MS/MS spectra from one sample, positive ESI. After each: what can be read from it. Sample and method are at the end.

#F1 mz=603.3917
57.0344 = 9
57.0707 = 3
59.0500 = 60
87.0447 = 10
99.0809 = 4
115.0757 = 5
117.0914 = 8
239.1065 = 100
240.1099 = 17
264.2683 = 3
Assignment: By mass alone: 117.0914 C6H13O2+, 115.0757 C6H11O2+, 87.0447 C4H7O2+, 59.0500 C3H7O+, 57.0344 C3H5O+. Retention 2837 s.

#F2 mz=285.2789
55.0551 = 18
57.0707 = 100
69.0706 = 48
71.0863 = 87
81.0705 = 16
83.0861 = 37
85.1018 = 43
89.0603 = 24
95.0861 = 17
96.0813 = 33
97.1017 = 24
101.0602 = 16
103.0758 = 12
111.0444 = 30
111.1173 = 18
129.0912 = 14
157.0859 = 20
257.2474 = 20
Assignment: By mass alone: 111.1173 C8H15+, 103.0758 C5H11O2+, 101.0602 C5H9O2+, 97.1017 C7H13+, 89.0603 C4H9O2+, 85.1018 C6H13+, 83.0861 C6H11+, 81.0705 C6H9+, 71.0863 C5H11+, 69.0706 C5H9+, 57.0707 C4H9+, 55.0551 C4H7+. Possible markers: 89.0603 (polyethylene glycol unit). Retention 2851 s.

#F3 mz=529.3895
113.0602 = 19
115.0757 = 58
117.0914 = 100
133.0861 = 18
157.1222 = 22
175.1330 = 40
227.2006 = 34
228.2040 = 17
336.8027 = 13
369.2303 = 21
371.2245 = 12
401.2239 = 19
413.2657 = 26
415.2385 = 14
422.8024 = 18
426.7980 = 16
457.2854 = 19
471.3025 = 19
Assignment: By mass alone: 117.0914 C6H13O2+, 115.0757 C6H11O2+, 113.0602 C6H9O2+. Retention 2837 s.

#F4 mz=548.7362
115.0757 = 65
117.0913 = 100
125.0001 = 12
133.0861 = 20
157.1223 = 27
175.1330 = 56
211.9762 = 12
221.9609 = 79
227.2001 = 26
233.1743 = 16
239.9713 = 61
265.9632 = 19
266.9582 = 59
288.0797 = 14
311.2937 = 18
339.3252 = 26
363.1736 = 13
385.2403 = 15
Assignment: By mass alone: 117.0913 C6H13O2+, 115.0757 C6H11O2+. Retention 2848 s.

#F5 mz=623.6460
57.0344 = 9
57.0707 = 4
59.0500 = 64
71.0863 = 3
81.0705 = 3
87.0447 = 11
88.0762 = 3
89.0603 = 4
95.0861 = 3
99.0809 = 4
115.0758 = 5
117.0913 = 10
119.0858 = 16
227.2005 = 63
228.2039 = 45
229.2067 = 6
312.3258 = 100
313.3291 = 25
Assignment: Possibly a dimer of the ion at 312.3258. By mass alone: 119.0858 C9H11+, 117.0913 C6H13O2+, 115.0758 C6H11O2+, 87.0447 C4H7O2+, 59.0500 C3H7O+, 57.0344 C3H5O+. Retention 2864 s.

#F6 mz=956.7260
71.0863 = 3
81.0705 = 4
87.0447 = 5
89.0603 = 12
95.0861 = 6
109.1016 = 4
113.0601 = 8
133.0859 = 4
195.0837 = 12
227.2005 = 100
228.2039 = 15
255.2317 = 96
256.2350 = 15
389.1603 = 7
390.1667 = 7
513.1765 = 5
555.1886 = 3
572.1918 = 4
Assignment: By mass alone: 113.0601 C6H9O2+, 95.0861 C7H11+, 89.0603 C4H9O2+. Retention 2850 s.

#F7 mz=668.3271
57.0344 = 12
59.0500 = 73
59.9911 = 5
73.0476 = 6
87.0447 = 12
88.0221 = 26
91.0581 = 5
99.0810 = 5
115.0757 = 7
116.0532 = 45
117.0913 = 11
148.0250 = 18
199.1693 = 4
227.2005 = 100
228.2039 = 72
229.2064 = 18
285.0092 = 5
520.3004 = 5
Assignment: By mass alone: 117.0913 C6H13O2+, 115.0757 C6H11O2+, 87.0447 C4H7O2+, 59.0500 C3H7O+, 57.0344 C3H5O+. Retention 2837 s.

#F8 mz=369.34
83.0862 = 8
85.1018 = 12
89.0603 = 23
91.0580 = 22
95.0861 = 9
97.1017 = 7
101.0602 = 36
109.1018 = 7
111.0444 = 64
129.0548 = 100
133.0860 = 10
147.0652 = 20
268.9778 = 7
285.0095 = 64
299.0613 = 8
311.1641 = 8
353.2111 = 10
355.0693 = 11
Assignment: By mass alone: 111.0444 C6H7O2+, 109.1018 C8H13+, 101.0602 C5H9O2+, 97.1017 C7H13+, 95.0861 C7H11+, 89.0603 C4H9O2+, 85.1018 C6H13+, 83.0862 C6H11+. Possible markers: 89.0603 (polyethylene glycol unit). Retention 2859 s.

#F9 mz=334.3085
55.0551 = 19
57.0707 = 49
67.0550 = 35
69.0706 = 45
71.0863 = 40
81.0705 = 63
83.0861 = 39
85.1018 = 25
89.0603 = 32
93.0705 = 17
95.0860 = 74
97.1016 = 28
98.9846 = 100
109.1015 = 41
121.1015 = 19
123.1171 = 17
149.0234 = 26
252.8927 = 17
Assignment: By mass alone: 123.1171 C9H15+, 121.1015 C9H13+, 109.1015 C8H13+, 97.1016 C7H13+, 95.0860 C7H11+, 93.0705 C7H9+, 89.0603 C4H9O2+, 85.1018 C6H13+, 83.0861 C6H11+, 81.0705 C6H9+, 71.0863 C5H11+, 69.0706 C5H9+, 67.0550 C5H7+, 57.0707 C4H9+, 55.0551 C4H7+. Possible markers: 89.0603 (polyethylene glycol unit). Retention 2868 s.

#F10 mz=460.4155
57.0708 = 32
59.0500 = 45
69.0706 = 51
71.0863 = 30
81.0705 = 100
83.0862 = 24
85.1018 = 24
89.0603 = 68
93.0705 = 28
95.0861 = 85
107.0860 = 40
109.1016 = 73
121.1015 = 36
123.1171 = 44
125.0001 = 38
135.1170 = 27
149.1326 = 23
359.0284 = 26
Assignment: By mass alone: 135.1170 C10H15+, 123.1171 C9H15+, 121.1015 C9H13+, 109.1016 C8H13+, 107.0860 C8H11+, 95.0861 C7H11+, 93.0705 C7H9+, 89.0603 C4H9O2+, 85.1018 C6H13+, 83.0862 C6H11+, 81.0705 C6H9+, 71.0863 C5H11+, 69.0706 C5H9+, 59.0500 C3H7O+, 57.0708 C4H9+. Possible markers: 89.0603 (polyethylene glycol unit). Retention 2847 s.

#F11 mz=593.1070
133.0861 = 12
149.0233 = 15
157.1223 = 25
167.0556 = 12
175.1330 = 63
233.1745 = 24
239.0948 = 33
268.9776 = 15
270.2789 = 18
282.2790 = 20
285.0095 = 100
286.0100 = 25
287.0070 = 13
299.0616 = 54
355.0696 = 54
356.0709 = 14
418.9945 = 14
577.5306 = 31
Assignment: Reads as siloxane background ion. Retention 2843 s.

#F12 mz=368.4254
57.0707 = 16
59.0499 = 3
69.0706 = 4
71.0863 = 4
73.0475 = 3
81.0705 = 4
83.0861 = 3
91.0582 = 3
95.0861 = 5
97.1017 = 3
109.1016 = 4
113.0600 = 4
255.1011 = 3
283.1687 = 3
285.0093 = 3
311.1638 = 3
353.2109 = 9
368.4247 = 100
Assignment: By mass alone: 113.0600 C6H9O2+, 109.1016 C8H13+, 97.1017 C7H13+, 95.0861 C7H11+, 83.0861 C6H11+, 81.0705 C6H9+, 71.0863 C5H11+, 69.0706 C5H9+, 59.0499 C3H7O+, 57.0707 C4H9+. Retention 2848 s.

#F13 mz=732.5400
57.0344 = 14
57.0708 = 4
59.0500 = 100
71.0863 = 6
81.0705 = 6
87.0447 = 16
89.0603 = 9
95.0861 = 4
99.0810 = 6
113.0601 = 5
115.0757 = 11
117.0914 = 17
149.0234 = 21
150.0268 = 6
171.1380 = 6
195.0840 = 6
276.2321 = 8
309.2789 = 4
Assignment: By mass alone: 117.0914 C6H13O2+, 115.0757 C6H11O2+, 99.0810 C6H11O+, 89.0603 C4H9O2+, 87.0447 C4H7O2+, 81.0705 C6H9+, 71.0863 C5H11+, 59.0500 C3H7O+, 57.0344 C3H5O+. Retention 2836 s.

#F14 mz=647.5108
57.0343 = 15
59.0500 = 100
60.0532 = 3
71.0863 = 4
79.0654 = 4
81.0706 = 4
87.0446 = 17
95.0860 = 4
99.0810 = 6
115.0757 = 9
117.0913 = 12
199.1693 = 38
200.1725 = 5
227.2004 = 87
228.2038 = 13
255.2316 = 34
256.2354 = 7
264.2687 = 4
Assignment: By mass alone: 117.0913 C6H13O2+, 115.0757 C6H11O2+, 99.0810 C6H11O+, 87.0446 C4H7O2+, 59.0500 C3H7O+, 57.0343 C3H5O+. Retention 2848 s.

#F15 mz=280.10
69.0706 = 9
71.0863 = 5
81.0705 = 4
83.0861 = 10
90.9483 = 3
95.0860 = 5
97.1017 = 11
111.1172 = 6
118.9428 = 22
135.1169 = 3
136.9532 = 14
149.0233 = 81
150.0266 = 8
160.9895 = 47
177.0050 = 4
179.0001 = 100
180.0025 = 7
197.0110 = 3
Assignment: By mass alone: 111.1172 C8H15+, 97.1017 C7H13+, 83.0861 C6H11+, 71.0863 C5H11+, 69.0706 C5H9+. Retention 2853 s.

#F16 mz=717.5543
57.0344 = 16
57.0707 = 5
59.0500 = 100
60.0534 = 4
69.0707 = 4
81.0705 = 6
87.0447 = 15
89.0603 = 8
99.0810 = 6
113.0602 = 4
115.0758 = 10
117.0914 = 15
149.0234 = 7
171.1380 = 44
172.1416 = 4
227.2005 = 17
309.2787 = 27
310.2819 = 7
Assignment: By mass alone: 117.0914 C6H13O2+, 115.0758 C6H11O2+, 99.0810 C6H11O+, 89.0603 C4H9O2+, 87.0447 C4H7O2+, 81.0705 C6H9+, 59.0500 C3H7O+, 57.0344 C3H5O+. Retention 2850 s.

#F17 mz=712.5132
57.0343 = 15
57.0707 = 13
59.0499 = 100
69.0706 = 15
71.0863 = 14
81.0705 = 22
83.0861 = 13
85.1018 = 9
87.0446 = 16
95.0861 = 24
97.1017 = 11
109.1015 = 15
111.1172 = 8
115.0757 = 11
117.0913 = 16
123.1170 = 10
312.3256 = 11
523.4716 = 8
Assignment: By mass alone: 123.1170 C9H15+, 117.0913 C6H13O2+, 115.0757 C6H11O2+, 111.1172 C8H15+, 109.1015 C8H13+, 97.1017 C7H13+, 95.0861 C7H11+, 87.0446 C4H7O2+, 85.1018 C6H13+, 83.0861 C6H11+, 81.0705 C6H9+, 71.0863 C5H11+, 69.0706 C5H9+, 59.0499 C3H7O+, 57.0707 C4H9+, 57.0343 C3H5O+. Retention 2868 s.

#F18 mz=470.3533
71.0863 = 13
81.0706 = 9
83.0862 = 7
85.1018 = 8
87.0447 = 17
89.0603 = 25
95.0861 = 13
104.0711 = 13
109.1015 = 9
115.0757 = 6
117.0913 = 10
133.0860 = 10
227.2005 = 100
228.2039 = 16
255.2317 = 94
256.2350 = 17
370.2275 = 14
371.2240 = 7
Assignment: By mass alone: 117.0913 C6H13O2+, 115.0757 C6H11O2+, 109.1015 C8H13+, 104.0711 C4H10NO2+, 95.0861 C7H11+, 89.0603 C4H9O2+, 87.0447 C4H7O2+, 85.1018 C6H13+, 83.0862 C6H11+, 81.0706 C6H9+, 71.0863 C5H11+. Possible markers: 89.0603 (polyethylene glycol unit). Retention 2835 s.

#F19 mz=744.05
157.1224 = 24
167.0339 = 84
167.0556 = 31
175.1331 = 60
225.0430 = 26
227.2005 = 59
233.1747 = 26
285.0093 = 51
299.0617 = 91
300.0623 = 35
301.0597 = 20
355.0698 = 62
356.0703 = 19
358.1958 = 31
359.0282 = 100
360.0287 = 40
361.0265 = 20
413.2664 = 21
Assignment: Reads as siloxane background ion. Retention 2838 s.

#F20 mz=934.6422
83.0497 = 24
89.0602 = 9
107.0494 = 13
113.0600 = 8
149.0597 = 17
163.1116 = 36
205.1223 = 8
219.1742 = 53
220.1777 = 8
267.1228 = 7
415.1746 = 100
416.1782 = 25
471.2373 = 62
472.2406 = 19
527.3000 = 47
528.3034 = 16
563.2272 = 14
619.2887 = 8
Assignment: By mass alone: 113.0600 C6H9O2+, 107.0494 C7H7O+, 89.0602 C4H9O2+, 83.0497 C5H7O+. Retention 2859 s.

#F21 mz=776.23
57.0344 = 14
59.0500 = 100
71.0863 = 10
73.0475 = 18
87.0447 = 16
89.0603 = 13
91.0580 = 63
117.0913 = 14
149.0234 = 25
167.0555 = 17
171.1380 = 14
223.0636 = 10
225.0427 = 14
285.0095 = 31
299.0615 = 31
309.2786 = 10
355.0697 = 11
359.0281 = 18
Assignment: Reads as siloxane background ion. Retention 2836 s.

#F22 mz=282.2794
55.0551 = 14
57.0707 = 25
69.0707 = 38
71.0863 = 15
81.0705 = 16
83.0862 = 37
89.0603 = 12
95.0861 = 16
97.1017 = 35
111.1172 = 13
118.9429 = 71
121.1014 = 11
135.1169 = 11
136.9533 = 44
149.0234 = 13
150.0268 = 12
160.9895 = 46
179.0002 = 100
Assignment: By mass alone: 111.1172 C8H15+, 97.1017 C7H13+, 95.0861 C7H11+, 83.0862 C6H11+, 81.0705 C6H9+, 71.0863 C5H11+, 69.0707 C5H9+, 57.0707 C4H9+, 55.0551 C4H7+. Retention 2855 s.

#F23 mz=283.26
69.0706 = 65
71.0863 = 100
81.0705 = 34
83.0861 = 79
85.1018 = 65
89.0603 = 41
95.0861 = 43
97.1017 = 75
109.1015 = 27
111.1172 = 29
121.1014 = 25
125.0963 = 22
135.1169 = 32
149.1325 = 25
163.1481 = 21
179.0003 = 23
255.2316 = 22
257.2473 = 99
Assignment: By mass alone: 83.0861 C6H11+, 81.0705 C6H9+, 71.0863 C5H11+, 69.0706 C5H9+. Retention 2856 s.

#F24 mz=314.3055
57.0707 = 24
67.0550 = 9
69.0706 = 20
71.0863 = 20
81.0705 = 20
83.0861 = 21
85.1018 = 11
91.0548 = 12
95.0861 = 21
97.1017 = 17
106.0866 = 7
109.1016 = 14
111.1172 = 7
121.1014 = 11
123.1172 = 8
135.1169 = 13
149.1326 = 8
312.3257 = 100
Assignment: By mass alone: 111.1172 C8H15+, 109.1016 C8H13+, 106.0866 C4H12NO2+, 97.1017 C7H13+, 95.0861 C7H11+, 91.0548 C7H7+, 85.1018 C6H13+, 83.0861 C6H11+, 81.0705 C6H9+, 71.0863 C5H11+, 69.0706 C5H9+, 67.0550 C5H7+, 57.0707 C4H9+. Retention 2844 s.

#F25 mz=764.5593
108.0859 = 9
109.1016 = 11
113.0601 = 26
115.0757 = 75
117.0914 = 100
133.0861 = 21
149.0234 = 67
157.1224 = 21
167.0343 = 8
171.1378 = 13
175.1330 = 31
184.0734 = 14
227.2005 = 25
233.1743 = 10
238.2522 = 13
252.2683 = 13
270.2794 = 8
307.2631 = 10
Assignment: By mass alone: 117.0914 C6H13O2+, 115.0757 C6H11O2+, 113.0601 C6H9O2+, 109.1016 C8H13+. Retention 2835 s.

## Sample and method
Species: Theonella swinhoei
Instrument: Q Exactive
Preparation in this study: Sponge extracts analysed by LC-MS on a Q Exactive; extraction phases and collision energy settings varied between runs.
Title: Theonella swinhoei (white chemotype)
